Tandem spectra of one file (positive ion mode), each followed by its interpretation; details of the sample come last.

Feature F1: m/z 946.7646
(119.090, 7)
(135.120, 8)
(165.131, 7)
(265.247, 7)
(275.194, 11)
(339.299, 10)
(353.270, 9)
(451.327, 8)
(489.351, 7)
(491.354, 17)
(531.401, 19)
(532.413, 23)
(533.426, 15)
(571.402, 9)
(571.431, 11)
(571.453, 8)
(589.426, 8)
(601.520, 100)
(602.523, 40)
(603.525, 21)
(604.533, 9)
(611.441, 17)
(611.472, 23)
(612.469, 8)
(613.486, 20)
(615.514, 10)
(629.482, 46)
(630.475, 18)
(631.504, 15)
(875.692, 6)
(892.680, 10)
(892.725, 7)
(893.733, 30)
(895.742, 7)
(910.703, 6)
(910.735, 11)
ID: Ion formula probably C57H104NO9+. It comes off at 331 s. CE 20.
Peak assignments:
- m/z 353.270 C21H37O4+
- m/z 451.327 C23H47O8+
- m/z 489.351 C37H45+
- m/z 491.354 C33H47O3+
- m/z 531.401 C33H55O5+
- m/z 601.520 C39H69O4+
- m/z 604.533 C38H70NO4+
- m/z 613.486 C39H65O5+
- m/z 629.482 C39H65O6+
- m/z 630.475 C38H64NO6+
- m/z 875.692 C53H95O9+ (loss of C4H9N)
- m/z 892.725 C53H98NO9+ (loss of C4H6)

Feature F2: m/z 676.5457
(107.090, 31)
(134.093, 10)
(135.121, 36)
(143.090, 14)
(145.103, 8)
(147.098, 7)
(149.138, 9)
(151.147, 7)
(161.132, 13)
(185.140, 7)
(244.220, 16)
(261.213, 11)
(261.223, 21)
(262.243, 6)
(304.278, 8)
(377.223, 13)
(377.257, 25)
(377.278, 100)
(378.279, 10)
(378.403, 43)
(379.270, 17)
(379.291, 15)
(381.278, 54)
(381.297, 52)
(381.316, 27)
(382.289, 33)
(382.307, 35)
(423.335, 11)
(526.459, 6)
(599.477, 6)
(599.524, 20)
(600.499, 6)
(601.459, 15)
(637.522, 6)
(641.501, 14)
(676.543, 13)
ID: Composition C41H74NO6+; not identified further. This scan alone may not settle the call. It comes off at 331 s. CE 20.

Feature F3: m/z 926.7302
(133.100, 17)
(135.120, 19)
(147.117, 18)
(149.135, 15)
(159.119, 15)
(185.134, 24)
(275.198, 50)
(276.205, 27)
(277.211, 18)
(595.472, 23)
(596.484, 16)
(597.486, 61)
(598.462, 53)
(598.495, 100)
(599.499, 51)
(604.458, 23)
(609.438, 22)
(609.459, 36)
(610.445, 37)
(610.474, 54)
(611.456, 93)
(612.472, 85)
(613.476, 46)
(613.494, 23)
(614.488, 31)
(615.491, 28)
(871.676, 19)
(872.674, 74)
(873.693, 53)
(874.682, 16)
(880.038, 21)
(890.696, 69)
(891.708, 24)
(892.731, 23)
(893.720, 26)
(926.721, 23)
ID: Composition C57H98NO8+; not identified further. The selected precursor is its M+2 isotope peak. It comes off at 331 s. CE 20.

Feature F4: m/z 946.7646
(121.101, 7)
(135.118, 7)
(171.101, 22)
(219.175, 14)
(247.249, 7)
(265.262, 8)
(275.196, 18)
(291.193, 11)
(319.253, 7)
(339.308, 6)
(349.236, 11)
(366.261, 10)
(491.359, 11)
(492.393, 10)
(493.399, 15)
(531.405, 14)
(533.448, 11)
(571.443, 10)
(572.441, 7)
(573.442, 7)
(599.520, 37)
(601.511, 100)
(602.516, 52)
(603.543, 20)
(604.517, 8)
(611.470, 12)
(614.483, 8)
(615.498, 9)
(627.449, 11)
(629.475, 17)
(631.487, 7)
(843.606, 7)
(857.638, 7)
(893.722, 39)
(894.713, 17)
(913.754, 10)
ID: Ion formula probably C57H104NO9+. This scan alone may not settle the call. It comes off at 331 s. CE 20.
Peak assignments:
- m/z 121.101 C9H13+
- m/z 135.118 C10H15+
- m/z 171.101 C9H15O3+
- m/z 219.175 C15H23O+
- m/z 349.236 C21H33O4+
- m/z 491.359 C26H51O8+
- m/z 492.393 C26H54NO7+
- m/z 531.405 C33H55O5+
- m/z 602.516 C38H68NO4+
- m/z 604.517 C34H70NO7+
- m/z 614.483 C38H64NO5+
- m/z 615.498 C39H67O5+
- m/z 627.449 C35H63O9+
- m/z 629.475 C39H65O6+
- m/z 893.722 C57H97O7+ (loss of 2 H2O + NH3)
- m/z 894.713 C56H96NO7+ (loss of CH8O2)

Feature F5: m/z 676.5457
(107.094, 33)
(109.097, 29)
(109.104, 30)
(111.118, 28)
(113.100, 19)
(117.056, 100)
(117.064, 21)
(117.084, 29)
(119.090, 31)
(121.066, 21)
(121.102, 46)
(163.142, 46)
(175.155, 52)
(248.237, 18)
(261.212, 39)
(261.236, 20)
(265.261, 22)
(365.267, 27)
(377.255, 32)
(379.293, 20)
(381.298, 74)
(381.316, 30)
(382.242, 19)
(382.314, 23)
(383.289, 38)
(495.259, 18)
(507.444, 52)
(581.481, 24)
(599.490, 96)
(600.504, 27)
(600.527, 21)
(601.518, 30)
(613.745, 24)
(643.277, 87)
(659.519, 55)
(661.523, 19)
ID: Composition C41H74NO6+; not identified further. This scan alone may not settle the call. It comes off at 331 s. CE 20.

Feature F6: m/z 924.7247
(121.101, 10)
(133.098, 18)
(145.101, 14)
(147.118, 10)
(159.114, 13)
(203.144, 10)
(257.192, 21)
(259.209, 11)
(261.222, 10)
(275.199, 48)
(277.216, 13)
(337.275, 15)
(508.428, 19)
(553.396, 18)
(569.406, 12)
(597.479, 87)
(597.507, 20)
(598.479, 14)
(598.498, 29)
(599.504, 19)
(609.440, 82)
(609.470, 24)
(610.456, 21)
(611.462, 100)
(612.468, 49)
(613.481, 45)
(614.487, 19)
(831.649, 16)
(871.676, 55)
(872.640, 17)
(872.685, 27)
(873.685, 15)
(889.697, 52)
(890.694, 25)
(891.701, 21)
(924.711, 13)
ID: Composition C57H98NO8+; not identified further. This scan alone may not settle the call. It comes off at 332 s. CE 20.
Peak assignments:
- m/z 121.101 C9H13+
- m/z 145.101 C11H13+
- m/z 203.144 C14H19O+
- m/z 257.192 C18H25O+
- m/z 261.222 C18H29O+
- m/z 275.199 C18H27O2+
- m/z 277.216 C18H29O2+
- m/z 337.275 C21H37O3+
- m/z 569.406 C32H57O8+
- m/z 597.507 C36H69O6+
- m/z 599.504 C39H67O4+
- m/z 609.440 C35H61O8+
- m/z 609.470 C36H65O7+
- m/z 613.481 C39H65O5+
- m/z 831.649 C54H87O6+ (loss of C3H11NO2)
- m/z 871.676 C57H91O6+ (loss of 2 H2O + NH3)
- m/z 872.685 C56H90NO6+ (loss of CH8O2)
- m/z 889.697 C57H93O7+ (loss of H2O + NH3)
- m/z 890.694 C56H92NO7+ (loss of CH6O)

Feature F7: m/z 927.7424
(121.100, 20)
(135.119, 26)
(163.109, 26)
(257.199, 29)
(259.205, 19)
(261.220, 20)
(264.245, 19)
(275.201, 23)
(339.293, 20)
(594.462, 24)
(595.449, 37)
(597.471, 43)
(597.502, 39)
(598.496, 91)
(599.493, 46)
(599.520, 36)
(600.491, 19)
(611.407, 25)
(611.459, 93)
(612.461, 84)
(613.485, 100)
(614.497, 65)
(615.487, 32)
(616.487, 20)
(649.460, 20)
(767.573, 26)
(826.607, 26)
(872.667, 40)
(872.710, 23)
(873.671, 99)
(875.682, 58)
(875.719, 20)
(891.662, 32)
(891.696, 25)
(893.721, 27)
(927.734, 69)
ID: No formula scored well. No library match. It comes off at 332 s. CE 20.

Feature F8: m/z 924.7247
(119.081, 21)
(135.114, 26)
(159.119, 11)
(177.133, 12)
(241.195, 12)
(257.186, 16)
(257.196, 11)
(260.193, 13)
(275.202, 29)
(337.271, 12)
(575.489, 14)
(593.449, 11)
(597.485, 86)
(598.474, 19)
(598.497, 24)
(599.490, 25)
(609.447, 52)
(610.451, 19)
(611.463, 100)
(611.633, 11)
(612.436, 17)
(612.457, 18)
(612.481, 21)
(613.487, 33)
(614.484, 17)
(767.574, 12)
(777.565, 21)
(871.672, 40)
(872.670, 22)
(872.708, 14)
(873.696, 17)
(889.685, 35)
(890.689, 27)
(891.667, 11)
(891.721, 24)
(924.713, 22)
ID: Composition C57H98NO8+; not identified further. This scan alone may not settle the call. It comes off at 332 s. CE 20.

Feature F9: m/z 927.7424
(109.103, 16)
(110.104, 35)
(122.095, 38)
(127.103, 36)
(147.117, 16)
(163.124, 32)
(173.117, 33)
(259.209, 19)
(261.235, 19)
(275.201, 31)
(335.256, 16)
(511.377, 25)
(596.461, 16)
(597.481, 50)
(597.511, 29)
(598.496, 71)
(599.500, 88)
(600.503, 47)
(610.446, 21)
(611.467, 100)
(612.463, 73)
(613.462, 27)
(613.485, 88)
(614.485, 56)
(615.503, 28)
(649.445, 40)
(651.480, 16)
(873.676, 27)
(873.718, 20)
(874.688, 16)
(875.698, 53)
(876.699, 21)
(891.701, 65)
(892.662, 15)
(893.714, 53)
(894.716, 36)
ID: Composition C57H100NO8+; not identified further. The selected precursor is its M+1 isotope peak. It comes off at 332 s. CE 20.

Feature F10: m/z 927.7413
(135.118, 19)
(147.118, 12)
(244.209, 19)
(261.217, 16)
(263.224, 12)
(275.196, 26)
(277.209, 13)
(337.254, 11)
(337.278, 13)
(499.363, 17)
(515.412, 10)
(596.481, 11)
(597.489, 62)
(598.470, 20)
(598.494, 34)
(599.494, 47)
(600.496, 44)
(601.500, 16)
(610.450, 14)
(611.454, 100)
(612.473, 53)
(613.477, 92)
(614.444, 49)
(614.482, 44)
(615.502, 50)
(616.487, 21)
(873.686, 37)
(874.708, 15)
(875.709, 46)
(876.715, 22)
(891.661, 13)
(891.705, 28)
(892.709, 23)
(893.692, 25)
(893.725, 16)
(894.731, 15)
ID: Ion formula probably C61H99O6+. This scan alone may not settle the call. It comes off at 333 s. CE 20.

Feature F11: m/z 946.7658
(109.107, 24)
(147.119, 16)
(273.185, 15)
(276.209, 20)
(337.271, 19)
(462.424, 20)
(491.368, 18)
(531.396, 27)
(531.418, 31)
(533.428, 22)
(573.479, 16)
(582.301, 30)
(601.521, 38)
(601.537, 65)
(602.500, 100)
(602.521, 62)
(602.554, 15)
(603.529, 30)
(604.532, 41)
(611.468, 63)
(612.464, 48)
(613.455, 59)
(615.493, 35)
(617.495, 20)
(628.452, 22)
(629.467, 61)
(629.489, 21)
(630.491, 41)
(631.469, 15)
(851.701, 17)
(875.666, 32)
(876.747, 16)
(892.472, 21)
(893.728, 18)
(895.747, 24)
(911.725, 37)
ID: Ion formula probably C57H104NO9+. This scan alone may not settle the call. It comes off at 333 s. CE 20.
Peak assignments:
- m/z 273.185 C18H25O2+
- m/z 491.368 C37H47+
- m/z 601.521 C39H69O4+
- m/z 601.537 C36H73O6+
- m/z 602.500 C34H68NO7+
- m/z 602.554 C39H72NO3+
- m/z 604.532 C38H70NO4+
- m/z 630.491 C35H68NO8+
- m/z 851.701 C51H95O9+ (loss of C6H9N)
- m/z 893.728 C57H97O7+ (loss of 2 H2O + NH3)

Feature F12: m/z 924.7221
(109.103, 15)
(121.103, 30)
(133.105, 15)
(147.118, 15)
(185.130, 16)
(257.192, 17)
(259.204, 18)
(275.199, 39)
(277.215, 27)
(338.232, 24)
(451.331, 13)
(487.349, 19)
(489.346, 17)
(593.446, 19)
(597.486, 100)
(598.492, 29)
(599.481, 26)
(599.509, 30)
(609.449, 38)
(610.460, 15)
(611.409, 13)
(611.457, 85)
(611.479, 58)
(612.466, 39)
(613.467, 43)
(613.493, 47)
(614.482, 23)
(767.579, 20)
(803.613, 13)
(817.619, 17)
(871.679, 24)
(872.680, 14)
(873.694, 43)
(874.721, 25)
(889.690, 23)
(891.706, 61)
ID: Composition C57H98NO8+; not identified further. This scan alone may not settle the call. It comes off at 334 s. CE 20.
Peak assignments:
- m/z 147.118 C11H15+
- m/z 257.192 C18H25O+
- m/z 275.199 C18H27O2+
- m/z 277.215 C18H29O2+
- m/z 338.232 C19H32NO4+
- m/z 597.486 C39H65O4+
- m/z 609.449 C39H61O5+
- m/z 612.466 C38H62NO5+
- m/z 613.467 C35H65O8+
- m/z 614.482 C38H64NO5+
- m/z 767.579 C48H79O7+
- m/z 871.679 C57H91O6+ (loss of 2 H2O + NH3)
- m/z 872.680 C56H90NO6+ (loss of CH8O2)
- m/z 874.721 C53H96NO8+ (loss of C4H2)
- m/z 889.690 C57H93O7+ (loss of H2O + NH3)

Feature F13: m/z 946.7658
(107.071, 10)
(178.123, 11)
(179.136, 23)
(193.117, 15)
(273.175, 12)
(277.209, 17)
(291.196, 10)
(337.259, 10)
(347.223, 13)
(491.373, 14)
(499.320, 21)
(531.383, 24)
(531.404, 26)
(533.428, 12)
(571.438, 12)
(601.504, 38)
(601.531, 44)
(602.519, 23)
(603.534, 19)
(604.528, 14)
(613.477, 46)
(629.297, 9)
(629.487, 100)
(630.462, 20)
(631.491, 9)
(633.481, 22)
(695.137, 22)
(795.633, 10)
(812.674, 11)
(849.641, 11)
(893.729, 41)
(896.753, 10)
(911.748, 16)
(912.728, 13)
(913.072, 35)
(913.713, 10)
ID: Ion formula probably C57H104NO9+. This scan alone may not settle the call. It comes off at 334 s. CE 20.
Peak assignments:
- m/z 107.071 C4H11O3+
- m/z 178.123 C11H16NO+
- m/z 291.196 C18H27O3+
- m/z 337.259 C17H37O6+
- m/z 347.223 C21H31O4+
- m/z 491.373 C30H51O5+
- m/z 499.320 C34H43O3+
- m/z 531.404 C33H55O5+
- m/z 571.438 C36H59O5+
- m/z 601.504 C35H69O7+
- m/z 602.519 C38H68NO4+
- m/z 603.534 C39H71O4+
- m/z 630.462 C34H64NO9+
- m/z 795.633 C47H87O9+
- m/z 812.674 C51H90NO6+
- m/z 893.729 C57H97O7+ (loss of 2 H2O + NH3)
- m/z 896.753 C53H102NO9+ (loss of C4H2)
- m/z 912.728 C56H98NO8+ (loss of CH6O)

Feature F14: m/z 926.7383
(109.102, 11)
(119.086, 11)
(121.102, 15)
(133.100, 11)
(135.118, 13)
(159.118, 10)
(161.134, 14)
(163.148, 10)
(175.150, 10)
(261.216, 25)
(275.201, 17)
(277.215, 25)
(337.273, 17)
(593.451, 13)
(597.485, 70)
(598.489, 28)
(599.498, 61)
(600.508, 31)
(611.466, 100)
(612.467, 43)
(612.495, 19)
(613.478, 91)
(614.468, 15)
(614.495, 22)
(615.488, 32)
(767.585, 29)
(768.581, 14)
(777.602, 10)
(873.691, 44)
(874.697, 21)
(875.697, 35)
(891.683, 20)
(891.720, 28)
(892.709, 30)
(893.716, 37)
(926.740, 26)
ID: Ion formula probably C57H98NO8+. The selected precursor is its M+2 isotope peak. It comes off at 335 s. CE 20.

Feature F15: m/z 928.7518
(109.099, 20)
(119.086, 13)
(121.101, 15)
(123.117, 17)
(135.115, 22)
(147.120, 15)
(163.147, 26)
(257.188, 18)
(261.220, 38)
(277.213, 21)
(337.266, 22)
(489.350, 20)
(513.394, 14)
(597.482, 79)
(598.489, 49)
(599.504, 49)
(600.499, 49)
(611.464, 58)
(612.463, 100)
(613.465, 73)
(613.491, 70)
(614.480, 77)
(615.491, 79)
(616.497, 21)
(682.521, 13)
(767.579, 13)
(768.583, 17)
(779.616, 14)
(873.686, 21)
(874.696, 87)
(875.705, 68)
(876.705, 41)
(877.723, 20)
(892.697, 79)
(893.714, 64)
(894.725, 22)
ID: Composition C57H102NO8+; not identified further. This scan alone may not settle the call. It comes off at 335 s. CE 20.
Peak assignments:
- m/z 119.086 C9H11+
- m/z 121.101 C9H13+
- m/z 123.117 C9H15+
- m/z 261.220 C18H29O+
- m/z 489.350 C37H45+
- m/z 513.394 C33H53O4+
- m/z 598.489 C38H64NO4+
- m/z 599.504 C39H67O4+
- m/z 600.499 C38H66NO4+
- m/z 611.464 C39H63O5+
- m/z 612.463 C38H62NO5+
- m/z 613.465 C35H65O8+
- m/z 614.480 C38H64NO5+
- m/z 876.705 C56H94NO6+ (loss of CH8O2)
- m/z 894.725 C56H96NO7+ (loss of CH6O)

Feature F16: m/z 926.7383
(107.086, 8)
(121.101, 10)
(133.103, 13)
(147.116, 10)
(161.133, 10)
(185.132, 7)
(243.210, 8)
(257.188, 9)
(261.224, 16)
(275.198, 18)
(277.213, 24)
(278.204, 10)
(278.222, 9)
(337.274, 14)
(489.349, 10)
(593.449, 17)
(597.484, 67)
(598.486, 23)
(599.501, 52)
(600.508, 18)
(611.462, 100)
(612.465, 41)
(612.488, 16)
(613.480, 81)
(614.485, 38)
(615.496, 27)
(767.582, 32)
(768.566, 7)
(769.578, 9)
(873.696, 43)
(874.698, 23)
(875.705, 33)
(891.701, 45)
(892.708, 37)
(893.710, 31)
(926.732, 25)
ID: Ion formula probably C57H98NO8+. The selected precursor is its M+2 isotope peak. It comes off at 335 s. CE 20.

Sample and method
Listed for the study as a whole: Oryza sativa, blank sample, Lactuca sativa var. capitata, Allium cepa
Mass spectrometer: Waters Xevo G2 Q-Tof
Sample metadata: tissue: seed; organism: Glycine max; biomaterial provider: NARO Genebank
Dataset: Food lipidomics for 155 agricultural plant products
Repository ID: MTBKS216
